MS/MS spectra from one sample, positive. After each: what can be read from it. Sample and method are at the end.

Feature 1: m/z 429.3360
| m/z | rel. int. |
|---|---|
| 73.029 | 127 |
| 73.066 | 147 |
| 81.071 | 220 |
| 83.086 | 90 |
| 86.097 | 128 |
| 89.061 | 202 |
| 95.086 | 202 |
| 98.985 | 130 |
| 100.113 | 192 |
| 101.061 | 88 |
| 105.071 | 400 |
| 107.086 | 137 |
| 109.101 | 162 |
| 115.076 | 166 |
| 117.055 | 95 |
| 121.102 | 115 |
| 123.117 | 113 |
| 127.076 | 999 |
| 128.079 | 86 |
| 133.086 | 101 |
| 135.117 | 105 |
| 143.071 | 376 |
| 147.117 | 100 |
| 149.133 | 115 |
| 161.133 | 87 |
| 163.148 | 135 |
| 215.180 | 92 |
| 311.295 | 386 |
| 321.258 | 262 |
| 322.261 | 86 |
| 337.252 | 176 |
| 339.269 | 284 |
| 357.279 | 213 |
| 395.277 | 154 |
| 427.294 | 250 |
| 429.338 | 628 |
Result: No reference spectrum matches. Formula: undetermined. Low-mass fragments fit 161.133 C12H17+, 149.133 C11H17+, 147.117 C11H15+, 135.117 C10H15+, 123.117 C9H15+, 121.102 C9H13+, 117.055 C5H9O3+, 109.101 C8H13+, 107.086 C8H11+, 105.071 C8H9+, 101.061 C5H9O2+, 100.113 C6H14N+, 95.086 C7H11+, 89.061 C4H9O2+, 86.097 C5H12N+, 83.086 C6H11+, 81.071 C6H9+, 73.066 C4H9O+, 73.029 C3H5O2+. Retention time: 14.3 min.

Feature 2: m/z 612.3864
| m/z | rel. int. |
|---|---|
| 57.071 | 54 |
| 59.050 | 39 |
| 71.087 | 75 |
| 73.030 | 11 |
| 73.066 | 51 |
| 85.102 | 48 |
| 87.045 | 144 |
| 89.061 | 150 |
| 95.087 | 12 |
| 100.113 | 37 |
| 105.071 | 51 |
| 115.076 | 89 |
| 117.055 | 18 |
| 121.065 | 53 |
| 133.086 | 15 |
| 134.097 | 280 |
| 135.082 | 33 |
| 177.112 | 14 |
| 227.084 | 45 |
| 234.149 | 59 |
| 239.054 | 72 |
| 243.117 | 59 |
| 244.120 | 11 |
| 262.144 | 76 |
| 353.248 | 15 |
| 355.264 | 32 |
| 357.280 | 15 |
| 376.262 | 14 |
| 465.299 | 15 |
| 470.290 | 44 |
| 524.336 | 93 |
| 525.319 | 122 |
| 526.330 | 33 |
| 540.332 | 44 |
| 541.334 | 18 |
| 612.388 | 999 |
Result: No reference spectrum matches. Formula: undetermined. Low-mass fragments fit 135.082 C9H11O+, 134.097 C9H12N+, 117.055 C5H9O3+, 105.071 C8H9+, 100.113 C6H14N+, 89.061 C4H9O2+, 87.045 C4H7O2+, 85.102 C6H13+, 73.066 C4H9O+, 71.087 C5H11+, 59.050 C3H7O+, 57.071 C4H9+. Retention time: 14.3 min.

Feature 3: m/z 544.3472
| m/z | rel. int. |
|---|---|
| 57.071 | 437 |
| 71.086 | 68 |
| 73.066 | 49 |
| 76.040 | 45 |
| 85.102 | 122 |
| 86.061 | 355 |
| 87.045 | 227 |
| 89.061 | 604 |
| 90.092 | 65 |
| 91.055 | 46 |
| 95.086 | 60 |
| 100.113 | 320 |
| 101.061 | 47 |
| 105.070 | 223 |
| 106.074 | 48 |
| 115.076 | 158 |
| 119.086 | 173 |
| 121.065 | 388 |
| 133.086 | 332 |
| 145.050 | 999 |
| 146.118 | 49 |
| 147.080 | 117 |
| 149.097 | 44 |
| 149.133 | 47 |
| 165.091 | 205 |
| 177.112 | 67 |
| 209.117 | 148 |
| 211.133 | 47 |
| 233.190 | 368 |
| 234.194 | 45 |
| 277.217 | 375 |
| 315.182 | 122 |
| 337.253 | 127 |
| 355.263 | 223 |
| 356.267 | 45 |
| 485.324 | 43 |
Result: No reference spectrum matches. Formula: undetermined. Low-mass fragments fit 119.086 C9H11+, 105.070 C8H9+, 100.113 C6H14N+, 95.086 C7H11+, 90.092 C4H12NO+, 89.061 C4H9O2+, 87.045 C4H7O2+, 86.061 C4H8NO+, 85.102 C6H13+, 71.086 C5H11+, 57.071 C4H9+. Retention time: 14.3 min.

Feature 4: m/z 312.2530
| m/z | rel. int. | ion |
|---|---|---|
| 57.071 | 654 | C4H9+ |
| 58.074 | 40 |  |
| 60.045 | 29 |  |
| 67.055 | 29 |  |
| 69.071 | 17 |  |
| 71.086 | 39 |  |
| 73.029 | 40 |  |
| 77.040 | 18 |  |
| 81.071 | 38 |  |
| 83.086 | 45 | C6H11+ |
| 85.065 | 16 |  |
| 89.061 | 508 |  |
| 91.055 | 493 | C7H7+ |
| 92.058 | 35 |  |
| 93.071 | 27 |  |
| 95.050 | 144 | C6H7O+ |
| 95.086 | 60 | C7H11+ |
| 105.071 | 146 | C8H9+ |
| 107.050 | 67 | C7H7O+ |
| 107.086 | 17 |  |
| 108.053 | 33 |  |
| 109.102 | 96 | C8H13+ |
| 113.060 | 16 |  |
| 113.133 | 33 |  |
| 121.065 | 542 | C8H9O+ |
| 121.101 | 16 |  |
| 122.069 | 38 |  |
| 123.117 | 28 |  |
| 133.087 | 18 |  |
| 139.075 | 34 |  |
| 149.023 | 183 |  |
| 165.091 | 219 | C10H13O2+ |
| 183.102 | 999 | C10H15O3+ |
| 184.105 | 129 |  |
| 209.118 | 55 |  |
| 237.112 | 58 |  |
Result: [M+NH4]+ of C18H30O3; best candidate, uncertain: NP-40, CC(C)(C)CC(C)(C)c1ccc(OCCOCCO)cc1. Retention time: 14.3 min.
Possible structures for C18H30O3 [M+NH4]+ (probability): NP-40, CC(C)(C)CC(C)(C)c1ccc(OCCOCCO)cc1, p=52% | 2-[2-[2-(2,4,4-trimethylpentan-2-yl)phenoxy]ethoxy]ethanol, CC(C)(C)CC(C)(C)c1ccccc1OCCOCCO, p=4% | not listed, p=44%

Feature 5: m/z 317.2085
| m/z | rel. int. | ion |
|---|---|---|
| 55.055 | 32 | C4H7+ |
| 57.071 | 26 |  |
| 67.055 | 24 |  |
| 69.071 | 60 | C5H9+ |
| 71.050 | 20 |  |
| 71.087 | 148 | C5H11+ |
| 73.066 | 27 |  |
| 81.071 | 29 | C6H9+ |
| 83.086 | 104 | C6H11+ |
| 85.066 | 26 |  |
| 87.045 | 56 | C4H7O2+ |
| 95.086 | 47 | C7H11+ |
| 97.102 | 260 | C7H13+ |
| 101.060 | 74 | C5H9O2+ |
| 102.092 | 87 |  |
| 105.070 | 68 | C8H9+ |
| 107.086 | 28 |  |
| 109.102 | 27 |  |
| 111.117 | 16 |  |
| 113.060 | 96 | C6H9O2+ |
| 113.096 | 16 |  |
| 115.076 | 52 | C6H11O2+ |
| 117.055 | 17 |  |
| 121.102 | 24 |  |
| 123.117 | 20 |  |
| 125.097 | 587 | C8H13O+ |
| 126.099 | 20 |  |
| 133.102 | 16 |  |
| 143.107 | 720 | C8H15O2+ |
| 144.110 | 21 |  |
| 153.091 | 17 |  |
| 213.185 | 71 | C13H25O2+ |
| 216.123 | 18 |  |
| 262.144 | 66 |  |
| 271.206 | 65 |  |
| 317.209 | 999 | C18H30NaO3+ (precursor) |
Result: Likely formula C18H30O3 ([M+Na]+, ion C18H30NaO3+). A better scan would help confirm this. Retention time: 14.3 min.

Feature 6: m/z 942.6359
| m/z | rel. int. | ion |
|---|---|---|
| 71.086 | 374 | C5H11+ |
| 73.029 | 29 |  |
| 73.066 | 38 |  |
| 85.102 | 169 | C6H13+ |
| 87.045 | 417 | C4H7O2+ |
| 89.061 | 999 | C4H9O2+ |
| 117.091 | 37 |  |
| 121.065 | 104 | C8H9O+ |
| 131.071 | 96 | C6H11O3+ |
| 133.087 | 437 | C6H13O3+ |
| 147.080 | 56 | C10H11O+ |
| 149.096 | 31 |  |
| 163.112 | 25 |  |
| 165.091 | 35 |  |
| 177.112 | 55 | C8H17O4+ |
| 220.183 | 27 |  |
| 247.206 | 288 | C17H27O+ |
| 248.210 | 35 |  |
| 268.773 | 23 |  |
| 291.232 | 205 | C19H31O2+ |
| 777.255 | 24 |  |
Result: [M+NH4]+ of C47H88O17; a weak lead is CCCCCCCCCc1ccc(OCCOCCOCCOCCOCCOCCOCCOCCOCCOCCOCCOCCOCCOCCOCCOCCO)cc1 or something close to it. Retention time: 14.3 min.
Possible structures for C47H88O17 [M+NH4]+ (probability): CCCCCCCCCc1ccc(OCCOCCOCCOCCOCCOCCOCCOCCOCCOCCOCCOCCOCCOCCOCCOCCO)cc1, p=37% | CCCCCCC(C)(C)c1ccc(OCCOCCOCCOCCOCCOCCOCCOCCOCCOCCOCCOCCOCCOCCOCCOCCO)cc1, p=7% | CCCCCC(C)(CC)c1ccc(OCCOCCOCCOCCOCCOCCOCCOCCOCCOCCOCCOCCOCCOCCOCCOCCO)cc1, p=6% | CCCC(C)(CC(C)C)c1ccc(OCCOCCOCCOCCOCCOCCOCCOCCOCCOCCOCCOCCOCCOCCOCCOCCO)cc1, p=6% | not listed, p=44%

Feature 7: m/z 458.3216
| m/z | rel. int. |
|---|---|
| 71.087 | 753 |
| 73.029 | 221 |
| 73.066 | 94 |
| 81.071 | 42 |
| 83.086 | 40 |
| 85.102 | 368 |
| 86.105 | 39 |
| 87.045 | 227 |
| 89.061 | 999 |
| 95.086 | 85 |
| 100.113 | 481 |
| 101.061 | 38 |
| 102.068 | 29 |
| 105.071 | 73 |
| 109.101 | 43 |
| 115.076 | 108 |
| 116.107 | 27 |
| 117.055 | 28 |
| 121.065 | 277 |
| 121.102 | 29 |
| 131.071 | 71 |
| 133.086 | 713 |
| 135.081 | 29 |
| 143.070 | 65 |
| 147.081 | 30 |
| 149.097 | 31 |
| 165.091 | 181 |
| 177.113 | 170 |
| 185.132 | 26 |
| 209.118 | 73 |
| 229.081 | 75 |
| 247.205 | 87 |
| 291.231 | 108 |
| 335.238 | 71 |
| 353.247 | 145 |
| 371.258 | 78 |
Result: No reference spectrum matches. Candidate ion formulas, none certain: C23H44N3O6+ (97% of fragment height). Low-mass fragments fit 105.071 C8H9+, 100.113 C6H14N+, 95.086 C7H11+, 89.061 C4H9O2+, 87.045 C4H7O2+, 85.102 C6H13+, 73.066 C4H9O+, 73.029 C3H5O2+, 71.087 C5H11+. Retention time: 14.3 min.

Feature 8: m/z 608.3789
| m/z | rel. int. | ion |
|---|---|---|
| 57.071 | 70 | C4H9+ |
| 73.066 | 111 | C4H9O+ |
| 76.040 | 98 | C2H6NO2+ |
| 87.045 | 95 | C4H7O2+ |
| 89.061 | 272 |  |
| 90.092 | 79 | C4H12NO+ |
| 95.086 | 74 | C7H11+ |
| 100.113 | 97 | C6H14N+ |
| 105.071 | 159 | C8H9+ |
| 115.076 | 385 | C6H11O2+ |
| 129.055 | 104 | C6H9O3+ |
| 133.086 | 140 |  |
| 143.107 | 180 | C8H15O2+ |
| 146.118 | 71 | C7H16NO2+ |
| 159.117 | 78 | C12H15+ |
| 241.195 | 66 | C18H25+ |
| 319.243 | 135 | C24H31+ |
| 335.238 | 138 |  |
| 337.253 | 521 | C24H33O+ |
| 338.255 | 177 |  |
| 339.268 | 94 | C24H35O+ |
| 353.247 | 193 | C24H33O2+ |
| 355.263 | 254 | C24H35O2+ |
| 356.267 | 74 |  |
| 357.279 | 999 | C24H37O2+ |
| 358.281 | 248 |  |
| 371.256 | 72 |  |
| 412.284 | 597 | C26H38NO3+ |
| 413.288 | 184 |  |
| 414.300 | 191 | C26H40NO3+ |
| 430.295 | 221 | C26H40NO4+ |
| 467.314 | 99 |  |
| 482.325 | 80 |  |
| 500.338 | 135 | C30H46NO5+ |
| 572.394 | 138 |  |
| 573.395 | 68 |  |
Result: Likely formula C33H53NO9 ([M+H]+, ion C33H54NO9+). Likely class: Steroids and steroid derivatives. A better scan would help confirm this. Retention time: 14.3 min.

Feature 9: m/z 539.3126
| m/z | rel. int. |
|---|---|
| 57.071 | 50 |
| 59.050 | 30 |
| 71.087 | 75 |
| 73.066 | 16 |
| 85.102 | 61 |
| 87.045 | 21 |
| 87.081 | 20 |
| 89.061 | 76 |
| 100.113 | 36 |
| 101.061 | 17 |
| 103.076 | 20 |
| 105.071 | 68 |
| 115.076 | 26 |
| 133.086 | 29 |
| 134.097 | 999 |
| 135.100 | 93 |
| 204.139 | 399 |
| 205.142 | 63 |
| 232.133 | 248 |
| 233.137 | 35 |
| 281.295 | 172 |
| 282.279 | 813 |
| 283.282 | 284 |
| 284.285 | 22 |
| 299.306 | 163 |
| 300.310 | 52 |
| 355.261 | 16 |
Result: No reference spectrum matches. Formula: undetermined. Low-mass fragments fit 134.097 C9H12N+, 105.071 C8H9+, 89.061 C4H9O2+, 85.102 C6H13+, 71.087 C5H11+. Retention time: 14.3 min.

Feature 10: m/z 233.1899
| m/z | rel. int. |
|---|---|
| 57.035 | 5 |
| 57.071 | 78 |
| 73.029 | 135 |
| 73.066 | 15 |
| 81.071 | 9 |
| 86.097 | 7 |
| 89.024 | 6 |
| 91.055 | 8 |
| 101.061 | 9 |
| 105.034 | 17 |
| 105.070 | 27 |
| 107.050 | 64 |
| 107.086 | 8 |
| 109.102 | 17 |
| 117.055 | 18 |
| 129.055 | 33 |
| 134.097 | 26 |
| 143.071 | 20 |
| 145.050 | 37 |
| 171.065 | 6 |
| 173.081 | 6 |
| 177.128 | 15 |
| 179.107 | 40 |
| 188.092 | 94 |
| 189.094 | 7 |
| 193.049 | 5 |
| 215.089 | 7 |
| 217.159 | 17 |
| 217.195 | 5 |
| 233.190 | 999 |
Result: Best ion formula, uncertain: C16H25O+. The call may need more than this one scan. Retention time: 14.3 min.

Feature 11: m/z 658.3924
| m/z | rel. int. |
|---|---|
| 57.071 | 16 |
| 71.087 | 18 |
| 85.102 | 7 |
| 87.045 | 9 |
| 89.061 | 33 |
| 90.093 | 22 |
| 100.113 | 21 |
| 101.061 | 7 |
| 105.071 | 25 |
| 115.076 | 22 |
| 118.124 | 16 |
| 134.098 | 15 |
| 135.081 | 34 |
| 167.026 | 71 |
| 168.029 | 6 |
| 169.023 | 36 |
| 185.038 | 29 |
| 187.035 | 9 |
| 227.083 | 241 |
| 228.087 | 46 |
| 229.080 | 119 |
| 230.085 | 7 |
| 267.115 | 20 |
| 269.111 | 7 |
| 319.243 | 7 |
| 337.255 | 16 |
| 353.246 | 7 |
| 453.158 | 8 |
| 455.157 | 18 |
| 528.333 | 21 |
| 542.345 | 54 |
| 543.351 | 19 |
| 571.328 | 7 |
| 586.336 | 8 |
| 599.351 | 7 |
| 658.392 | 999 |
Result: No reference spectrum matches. Candidate ion formulas, none certain: C30H61NO12P+ (96% of fragment height). Low-mass fragments fit 134.098 C9H12N+, 118.124 C6H16NO+, 115.076 C6H11O2+, 105.071 C8H9+, 100.113 C6H14N+, 90.093 C4H12NO+, 89.061 C4H9O2+, 71.087 C5H11+, 57.071 C4H9+. Retention time: 14.4 min.

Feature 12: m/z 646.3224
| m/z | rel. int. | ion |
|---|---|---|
| 57.071 | 164 | C4H9+ |
| 59.050 | 66 | C3H7O+ |
| 73.029 | 53 | C3H5O2+ |
| 83.050 | 77 | C5H7O+ |
| 87.045 | 52 | C4H7O2+ |
| 89.060 | 148 | C4H9O2+ |
| 90.092 | 151 |  |
| 100.113 | 252 |  |
| 101.060 | 83 | C5H9O2+ |
| 107.050 | 502 | C7H7O+ |
| 115.076 | 195 | C6H11O2+ |
| 117.055 | 73 | C5H9O3+ |
| 123.117 | 52 | C9H15+ |
| 135.081 | 56 | C9H11O+ |
| 146.118 | 150 |  |
| 149.060 | 944 | C9H9O2+ |
| 163.112 | 990 | C11H15O+ |
| 164.115 | 70 |  |
| 177.055 | 624 | C10H9O3+ |
| 181.088 | 67 | C10H13O3+ |
| 191.107 | 140 | C12H15O2+ |
| 205.123 | 536 | C13H17O2+ |
| 233.117 | 162 | C14H17O3+ |
| 295.116 | 66 |  |
| 319.243 | 58 | C24H31+ |
| 323.113 | 441 | C16H19O7+ |
| 337.253 | 363 | C24H33O+ |
| 379.175 | 328 | C20H27O7+ |
| 407.170 | 999 | C21H27O8+ |
| 408.172 | 170 |  |
| 412.283 | 134 | C23H40O6+• |
| 430.293 | 54 |  |
| 527.227 | 777 | C29H35O9+ |
| 528.233 | 258 |  |
| 556.337 | 69 |  |
| 583.290 | 81 | C33H43O9+ (loss of CH5NO2) |
Result: Best ion formula, uncertain: C34H48NO11+. Retention time: 14.4 min.

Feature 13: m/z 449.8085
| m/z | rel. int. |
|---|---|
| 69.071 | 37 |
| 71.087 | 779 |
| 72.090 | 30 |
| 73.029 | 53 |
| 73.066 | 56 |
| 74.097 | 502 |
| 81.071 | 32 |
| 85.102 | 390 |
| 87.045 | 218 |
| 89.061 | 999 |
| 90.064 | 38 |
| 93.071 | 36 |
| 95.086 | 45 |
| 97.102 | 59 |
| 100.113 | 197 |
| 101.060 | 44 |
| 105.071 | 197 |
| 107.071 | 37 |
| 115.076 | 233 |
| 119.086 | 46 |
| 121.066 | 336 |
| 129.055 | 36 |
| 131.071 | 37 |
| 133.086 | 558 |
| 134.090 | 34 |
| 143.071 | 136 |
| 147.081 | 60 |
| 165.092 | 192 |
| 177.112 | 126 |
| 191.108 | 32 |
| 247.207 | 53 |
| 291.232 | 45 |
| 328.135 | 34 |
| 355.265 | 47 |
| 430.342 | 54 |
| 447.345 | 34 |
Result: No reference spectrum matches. Formula: undetermined. Low-mass fragments fit 121.066 C8H9O+, 105.071 C8H9+, 100.113 C6H14N+, 97.102 C7H13+, 89.061 C4H9O2+, 87.045 C4H7O2+, 85.102 C6H13+, 74.097 C4H12N+, 73.066 C4H9O+, 73.029 C3H5O2+, 71.087 C5H11+. Retention time: 14.4 min.

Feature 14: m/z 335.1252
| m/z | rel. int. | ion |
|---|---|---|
| 51.063 | 13 |  |
| 57.071 | 19 |  |
| 59.050 | 32 | C3H7O+ |
| 69.071 | 37 | C5H9+ |
| 71.087 | 26 |  |
| 73.066 | 17 |  |
| 81.071 | 33 | C6H9+ |
| 83.086 | 29 | C6H11+ |
| 89.060 | 92 |  |
| 91.055 | 42 | C7H7+ |
| 95.086 | 67 | C7H11+ |
| 101.060 | 18 |  |
| 105.071 | 689 | C8H9+ |
| 106.074 | 24 |  |
| 107.086 | 35 | C8H11+ |
| 109.102 | 65 | C8H13+ |
| 113.058 | 80 | C4H10NaO2+ |
| 115.076 | 91 | C6H11O2+ |
| 119.965 | 21 |  |
| 121.065 | 38 | C8H9O+ |
| 121.102 | 33 | C9H13+ |
| 123.118 | 26 |  |
| 135.118 | 27 |  |
| 142.159 | 127 |  |
| 143.071 | 36 |  |
| 149.132 | 26 |  |
| 184.170 | 28 |  |
| 213.188 | 19 |  |
| 217.122 | 91 | C14H17O2+ |
| 227.144 | 19 |  |
| 230.877 | 22 |  |
| 311.843 | 19 |  |
| 335.126 | 999 | C19H20NaO4+ (precursor) |
Result: Likely Benzyl butyl phthalate, CCCCOC(=O)c1ccccc1C(=O)OCc1ccccc1 or a close isomer (C19H20O4, [M+Na]+). Likely class: Benzene and substituted derivatives. Another ion of the same compound would help confirm this. Retention time: 14.4 min.

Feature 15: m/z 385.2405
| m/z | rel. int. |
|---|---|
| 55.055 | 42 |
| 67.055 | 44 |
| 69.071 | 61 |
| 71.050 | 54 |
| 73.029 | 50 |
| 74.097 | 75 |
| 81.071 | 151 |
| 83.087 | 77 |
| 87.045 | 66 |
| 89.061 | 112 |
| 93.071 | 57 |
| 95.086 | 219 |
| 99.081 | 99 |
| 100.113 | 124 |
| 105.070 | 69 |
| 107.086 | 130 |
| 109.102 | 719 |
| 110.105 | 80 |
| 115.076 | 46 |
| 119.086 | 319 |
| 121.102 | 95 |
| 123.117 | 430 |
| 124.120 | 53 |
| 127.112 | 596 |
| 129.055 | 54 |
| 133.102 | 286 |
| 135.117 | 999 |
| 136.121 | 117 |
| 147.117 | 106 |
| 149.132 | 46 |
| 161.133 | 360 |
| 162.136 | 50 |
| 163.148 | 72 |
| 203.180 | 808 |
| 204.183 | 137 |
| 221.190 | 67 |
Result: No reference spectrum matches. Formula: undetermined. Low-mass fragments fit 161.133 C12H17+, 147.117 C11H15+, 135.117 C10H15+, 133.102 C10H13+, 123.117 C9H15+, 121.102 C9H13+, 119.086 C9H11+, 109.102 C8H13+, 107.086 C8H11+, 105.070 C8H9+, 100.113 C6H14N+, 99.081 C6H11O+, 95.086 C7H11+, 93.071 C7H9+, 89.061 C4H9O2+, 87.045 C4H7O2+, 83.087 C6H11+, 81.071 C6H9+, 74.097 C4H12N+, 73.029 C3H5O2+, 71.050 C4H7O+, 69.071 C5H9+. Retention time: 14.5 min.

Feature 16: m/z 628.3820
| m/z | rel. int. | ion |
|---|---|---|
| 57.071 | 64 | C4H9+ |
| 59.050 | 31 |  |
| 71.086 | 98 | C5H11+ |
| 73.029 | 15 |  |
| 73.066 | 37 |  |
| 81.071 | 15 |  |
| 83.086 | 12 |  |
| 85.102 | 55 | C6H13+ |
| 87.045 | 29 |  |
| 89.061 | 106 |  |
| 90.092 | 48 | C4H12NO+ |
| 93.071 | 12 |  |
| 95.086 | 24 |  |
| 97.102 | 14 |  |
| 100.113 | 46 | C6H14N+ |
| 101.060 | 25 |  |
| 105.070 | 58 | C8H9+ |
| 109.101 | 12 |  |
| 115.076 | 31 |  |
| 119.085 | 11 |  |
| 133.087 | 26 |  |
| 143.070 | 10 |  |
| 213.127 | 12 |  |
| 227.083 | 10 |  |
| 337.252 | 32 |  |
| 483.309 | 14 |  |
| 526.352 | 25 |  |
| 540.366 | 999 | C31H51NNaO5+ (loss of C3H4O3) |
| 541.373 | 387 |  |
| 542.377 | 58 |  |
| 628.377 | 39 |  |
Result: Best ion formula, uncertain: C34H55NNaO8+. Another ion of the same compound would help confirm this. Retention time: 14.5 min.

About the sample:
Species: Fusarium fujikuroi
Mass spectrometer: Q Exactive
Study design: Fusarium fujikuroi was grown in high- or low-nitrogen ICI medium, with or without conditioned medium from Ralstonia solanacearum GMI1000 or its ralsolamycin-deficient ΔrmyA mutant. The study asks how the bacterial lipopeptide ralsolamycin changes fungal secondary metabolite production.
Material: culture extract
Medium: high-nitrogen ICI medium (60 mM NH4NO3)
Treatment: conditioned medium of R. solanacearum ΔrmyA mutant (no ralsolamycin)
Study: Fusarium
